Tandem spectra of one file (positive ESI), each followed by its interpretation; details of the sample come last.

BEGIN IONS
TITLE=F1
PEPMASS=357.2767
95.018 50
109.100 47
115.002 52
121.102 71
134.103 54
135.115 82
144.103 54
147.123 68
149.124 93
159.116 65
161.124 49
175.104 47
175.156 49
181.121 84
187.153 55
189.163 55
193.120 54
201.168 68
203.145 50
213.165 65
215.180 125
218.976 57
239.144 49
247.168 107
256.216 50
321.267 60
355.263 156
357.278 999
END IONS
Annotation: Tentative composition C24H37O2+. Elutes at 266 s.

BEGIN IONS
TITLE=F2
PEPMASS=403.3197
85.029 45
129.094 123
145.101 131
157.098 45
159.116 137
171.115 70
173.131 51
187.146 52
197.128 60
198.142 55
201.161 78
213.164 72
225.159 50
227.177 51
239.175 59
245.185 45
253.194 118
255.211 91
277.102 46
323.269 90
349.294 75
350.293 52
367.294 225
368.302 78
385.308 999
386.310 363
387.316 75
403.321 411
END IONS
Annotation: Ion formula C26H43O3+; adduct and structure open. A better scan would help confirm this. Estimated probability 0.96. Elutes at 266 s.
Assigned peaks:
- 85.029 C4H5O2+
- 145.101 C11H13+
- 159.116 C12H15+
- 171.115 C13H15+
- 173.131 C13H17+
- 187.146 C14H19+
- 201.161 C15H21+
- 213.164 C16H21+
- 227.177 C17H23+
- 255.211 C19H27+
- 385.308 C26H41O2+ loss of H2O
- 403.321 precursor

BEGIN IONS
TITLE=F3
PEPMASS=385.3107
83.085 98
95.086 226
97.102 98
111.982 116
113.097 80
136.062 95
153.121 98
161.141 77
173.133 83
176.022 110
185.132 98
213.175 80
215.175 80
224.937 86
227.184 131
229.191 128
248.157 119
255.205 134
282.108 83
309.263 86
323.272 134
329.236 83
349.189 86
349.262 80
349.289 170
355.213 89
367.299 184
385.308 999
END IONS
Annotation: Tentative composition C26H41O2+. A better scan would help confirm this. Elutes at 267 s.

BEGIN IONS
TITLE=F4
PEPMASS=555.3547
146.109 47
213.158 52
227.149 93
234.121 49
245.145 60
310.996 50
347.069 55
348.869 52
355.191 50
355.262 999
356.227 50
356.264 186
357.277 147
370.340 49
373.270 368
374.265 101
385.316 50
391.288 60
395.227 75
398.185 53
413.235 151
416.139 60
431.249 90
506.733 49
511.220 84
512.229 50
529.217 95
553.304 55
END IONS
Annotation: Tentative composition C30H51O9+. A better scan would help confirm this. Much of the strong signal is not assigned to this ion. Elutes at 268 s.

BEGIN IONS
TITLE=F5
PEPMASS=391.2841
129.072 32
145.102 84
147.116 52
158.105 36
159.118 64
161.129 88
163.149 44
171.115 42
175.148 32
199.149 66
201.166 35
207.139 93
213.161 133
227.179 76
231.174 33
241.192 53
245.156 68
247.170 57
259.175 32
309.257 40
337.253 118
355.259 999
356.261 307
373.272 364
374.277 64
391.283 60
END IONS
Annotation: Likely cholic acid, CC(CCC(=O)O)C1CCC2C3C(O)CC4CC(O)CCC4(C)C3CC(O)C12C or a close isomer (C24H40O5, [M+H-H2O]+). Likely class: Steroids and steroid derivatives. Estimated probability 0.75. Elutes at 271 s.
Assigned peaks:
- 145.102 C11H13+
- 147.116 C11H15+
- 159.118 C12H15+
- 163.149 C12H19+
- 171.115 C13H15+
- 199.149 C15H19+
- 207.139 C13H19O2+
- 213.161 C16H21+
- 227.179 C17H23+
- 241.192 C18H25+
- 247.170 C16H23O2+
- 309.257 C23H33+ loss of CH6O4
- 337.253 C24H33O+ loss of 3 H2O
- 355.259 C24H35O2+ loss of 2 H2O
- 373.272 C24H37O3+ loss of H2O
- 391.283 precursor
Ranked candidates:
- cholic acid, CC(CCC(=O)O)C1CCC2C3C(O)CC4CC(O)CCC4(C)C3CC(O)C12C as [M+H-H2O]+ 0.36
- CC(CCC(=O)O)C1CCC2C3CCC4CC(O)CCC4(C)C34OC4CC12C as [M+H]+ 0.04
- 3beta-Hydroxy-11-oxo-5beta-cholan-24-oic Acid, CC(CCC(=O)O)C1CCC2C3CCC4CC(O)CCC4(C)C3C(=O)CC12C as [M+H]+ 0.04
- CC(CCC(=O)O)C1CCC2C3C(O)CC4CC(O)CCC4(C)C3C(O)CC12C as [M+H-H2O]+ 0.04
- 3alpha,12alpha,15alpha-Trihydroxy-5beta-cholan-24-oic Acid, CC(CCC(=O)O)C1CC(O)C2C3CCC4CC(O)CCC4(C)C3CC(O)C12C as [M+H-H2O]+ 0.04
- not listed 0.48

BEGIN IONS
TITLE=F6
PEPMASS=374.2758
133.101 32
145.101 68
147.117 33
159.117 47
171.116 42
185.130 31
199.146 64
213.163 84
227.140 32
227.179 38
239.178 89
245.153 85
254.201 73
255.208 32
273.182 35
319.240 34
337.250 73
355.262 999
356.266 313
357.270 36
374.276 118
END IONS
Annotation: Formula candidates: C22H36N3O2+, score 0.58. Top candidate: [M+H]+ of C22H35N3O2. Assuming C22H36N3O2+: peaks explained: 245.153 C16H21O2+, 239.178 C18H23+, 213.163 C16H21+, 199.146 C15H19+, 171.116 C13H15+, 159.117 C12H15+, 145.101 C11H13+. Elutes at 274 s.

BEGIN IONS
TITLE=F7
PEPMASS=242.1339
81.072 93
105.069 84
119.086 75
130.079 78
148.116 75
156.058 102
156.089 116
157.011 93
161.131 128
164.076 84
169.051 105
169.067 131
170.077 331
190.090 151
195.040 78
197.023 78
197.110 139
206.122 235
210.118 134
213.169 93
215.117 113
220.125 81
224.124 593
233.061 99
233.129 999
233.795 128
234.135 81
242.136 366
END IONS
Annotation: Losses from the precursor: H2O to 224.124. Small ions: 119.086 C9H11+. Elutes at 274 s.

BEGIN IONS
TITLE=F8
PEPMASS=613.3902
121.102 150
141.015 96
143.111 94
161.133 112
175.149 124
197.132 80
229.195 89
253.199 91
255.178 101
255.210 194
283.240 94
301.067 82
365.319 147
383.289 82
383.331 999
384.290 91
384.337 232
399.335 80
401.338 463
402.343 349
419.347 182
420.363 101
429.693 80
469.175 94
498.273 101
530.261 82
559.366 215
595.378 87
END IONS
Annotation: Tentative composition C33H57O10+. Likely class: Steroids and steroid derivatives. Estimated probability 0.79. Elutes at 275 s.
Assigned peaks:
- 121.102 C9H13+
- 161.133 C12H17+
- 175.149 C13H19+
- 197.132 C15H17+
- 229.195 C17H25+
- 255.210 C19H27+
- 283.240 C21H31+
- 301.067 C16H13O6+
- 383.331 C27H43O+
- 401.338 C27H45O2+
- 559.366 C33H51O7+ loss of 3 H2O
- 595.378 C33H55O9+ loss of H2O

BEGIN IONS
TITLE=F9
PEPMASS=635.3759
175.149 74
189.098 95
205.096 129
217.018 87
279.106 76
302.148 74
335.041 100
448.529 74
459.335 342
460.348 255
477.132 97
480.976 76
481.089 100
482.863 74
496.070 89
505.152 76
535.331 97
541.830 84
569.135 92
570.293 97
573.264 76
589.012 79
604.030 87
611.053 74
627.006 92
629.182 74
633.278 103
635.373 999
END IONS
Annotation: Tentative composition C33H56NaO10+. A better scan would help confirm this. Elutes at 277 s.

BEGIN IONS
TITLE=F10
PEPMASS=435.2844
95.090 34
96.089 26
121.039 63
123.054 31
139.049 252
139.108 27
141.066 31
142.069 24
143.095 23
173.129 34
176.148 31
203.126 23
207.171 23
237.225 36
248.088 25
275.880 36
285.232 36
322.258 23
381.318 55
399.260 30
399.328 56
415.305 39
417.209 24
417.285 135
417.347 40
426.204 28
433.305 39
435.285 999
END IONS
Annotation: Tentative composition C27H40NaO3+. This ion alone may not settle the call. Elutes at 279 s.

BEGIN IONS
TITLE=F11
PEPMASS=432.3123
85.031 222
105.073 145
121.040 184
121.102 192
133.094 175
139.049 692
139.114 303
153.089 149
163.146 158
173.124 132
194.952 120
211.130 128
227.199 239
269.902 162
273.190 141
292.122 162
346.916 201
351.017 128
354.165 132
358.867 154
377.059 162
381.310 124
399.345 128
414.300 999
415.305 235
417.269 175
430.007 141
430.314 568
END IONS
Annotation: Tentative composition C26H42NO4+. Much of the strong signal is not assigned to this ion. Elutes at 279 s.

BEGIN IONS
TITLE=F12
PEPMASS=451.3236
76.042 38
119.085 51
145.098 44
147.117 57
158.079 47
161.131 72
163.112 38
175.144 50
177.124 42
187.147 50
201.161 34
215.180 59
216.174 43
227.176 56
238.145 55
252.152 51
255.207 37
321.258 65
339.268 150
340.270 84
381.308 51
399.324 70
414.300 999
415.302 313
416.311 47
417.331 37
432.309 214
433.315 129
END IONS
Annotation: Likely Glycoursodeoxycholic acid, CC(CCC(=O)NCC(=O)O)C1CCC2C3C(O)CC4CC(O)CCC4(C)C3CCC12C or a close isomer (C26H43NO5, [M+H]+). What was isolated is the M+1 isotope of that ion. Estimated probability 0.79. Elutes at 279 s.

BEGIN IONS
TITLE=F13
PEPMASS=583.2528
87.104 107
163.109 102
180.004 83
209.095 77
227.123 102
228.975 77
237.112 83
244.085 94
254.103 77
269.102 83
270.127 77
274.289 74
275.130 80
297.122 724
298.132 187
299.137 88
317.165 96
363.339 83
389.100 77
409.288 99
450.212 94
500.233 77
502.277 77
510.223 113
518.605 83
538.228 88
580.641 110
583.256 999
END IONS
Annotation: Tentative composition C33H35N4O6+. Estimated probability 0.78. Elutes at 282 s.
Assigned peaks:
- 209.095 C15H13O+
- 227.123 C7H19N2O6+
- 244.085 C16H10N3+
- 254.103 C12H16NO5+
- 270.127 C20H16N+
- 297.122 C17H17N2O3+
- 298.132 C20H16N3+
- 317.165 C21H21N2O+
- 389.100 C23H17O6+
- 510.223 C32H32NO5+ loss of CH3N3O
- 538.228 C32H32N3O5+ loss of CH3NO
- 583.256 precursor

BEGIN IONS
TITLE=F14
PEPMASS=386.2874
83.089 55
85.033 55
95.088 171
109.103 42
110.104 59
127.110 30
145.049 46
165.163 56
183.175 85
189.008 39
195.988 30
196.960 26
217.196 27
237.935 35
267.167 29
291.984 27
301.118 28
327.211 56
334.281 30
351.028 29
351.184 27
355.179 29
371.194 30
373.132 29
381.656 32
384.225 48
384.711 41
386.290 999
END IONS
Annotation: Tentative composition C21H40NO5+. A better scan would help confirm this. Elutes at 288 s.

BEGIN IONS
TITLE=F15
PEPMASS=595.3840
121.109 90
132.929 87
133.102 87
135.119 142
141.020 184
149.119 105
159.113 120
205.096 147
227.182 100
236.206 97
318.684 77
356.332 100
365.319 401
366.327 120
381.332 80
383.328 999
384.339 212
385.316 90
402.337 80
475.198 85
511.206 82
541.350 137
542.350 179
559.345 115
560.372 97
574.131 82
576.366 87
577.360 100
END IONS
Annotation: Tentative composition C33H55O9+. Likely class: Steroids and steroid derivatives. Estimated probability 0.73. Elutes at 289 s.
Assigned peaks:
- 133.102 C10H13+
- 365.319 C27H41+
- 381.332 C24H45O3+
- 383.328 C27H43O+
- 541.350 C33H49O6+ loss of 3 H2O
Ranked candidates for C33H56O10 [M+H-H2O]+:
- cholestane-3,7,12,25-tetrol-3-glucuronide, CC(CCCC(C)(C)O)C1CCC2C3C(O)CC4CC(OC5OC(C(=O)O)C(O)C(O)C5O)CCC4(C)C3CC(O)C12C 0.15
- not listed 0.85

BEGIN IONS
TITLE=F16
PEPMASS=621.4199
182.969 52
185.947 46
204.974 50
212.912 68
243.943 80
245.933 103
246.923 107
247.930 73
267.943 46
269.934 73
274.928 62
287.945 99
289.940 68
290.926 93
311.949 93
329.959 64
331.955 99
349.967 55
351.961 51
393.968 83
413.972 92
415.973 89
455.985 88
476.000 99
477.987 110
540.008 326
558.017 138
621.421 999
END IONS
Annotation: Ion formula C30H62NaO11+; adduct and structure open. This ion alone may not settle the call. Elutes at 292 s.

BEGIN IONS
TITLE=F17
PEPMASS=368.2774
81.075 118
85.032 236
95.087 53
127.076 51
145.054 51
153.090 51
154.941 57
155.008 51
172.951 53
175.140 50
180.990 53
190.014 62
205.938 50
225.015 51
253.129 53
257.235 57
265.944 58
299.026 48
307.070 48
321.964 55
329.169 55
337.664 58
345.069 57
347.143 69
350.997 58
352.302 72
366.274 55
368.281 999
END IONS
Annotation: Ion formula C21H38NO4+; adduct and structure open. A better scan would help confirm this. Elutes at 293 s.

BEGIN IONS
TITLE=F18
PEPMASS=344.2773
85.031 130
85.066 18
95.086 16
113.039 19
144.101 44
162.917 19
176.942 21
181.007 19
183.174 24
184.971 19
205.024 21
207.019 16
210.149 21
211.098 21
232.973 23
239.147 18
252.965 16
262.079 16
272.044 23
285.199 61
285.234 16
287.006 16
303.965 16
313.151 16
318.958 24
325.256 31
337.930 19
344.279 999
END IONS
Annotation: Tentative composition C19H38NO4+. Elutes at 296 s.

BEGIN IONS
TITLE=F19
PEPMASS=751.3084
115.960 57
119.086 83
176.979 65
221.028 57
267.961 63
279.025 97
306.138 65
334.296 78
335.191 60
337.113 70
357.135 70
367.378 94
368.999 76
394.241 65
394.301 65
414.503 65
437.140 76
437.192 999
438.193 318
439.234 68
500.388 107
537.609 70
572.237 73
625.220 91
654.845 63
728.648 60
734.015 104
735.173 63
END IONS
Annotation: Small ions: 119.086 C9H11+. Formula candidates: C40H51N2O8S2+, score 0.17. Elutes at 303 s.

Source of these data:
Sample origin: Homo sapiens
Mass spectrometer: impact
Sample metadata: clinical group: healthy; extract: ethanol-water (9:1); material: feces; time: day 12; method: C18 reverse phase, ESI positive, Maxis Impact HD
Study: Malawi Legume Study
Keywords: Stool, metabolomics
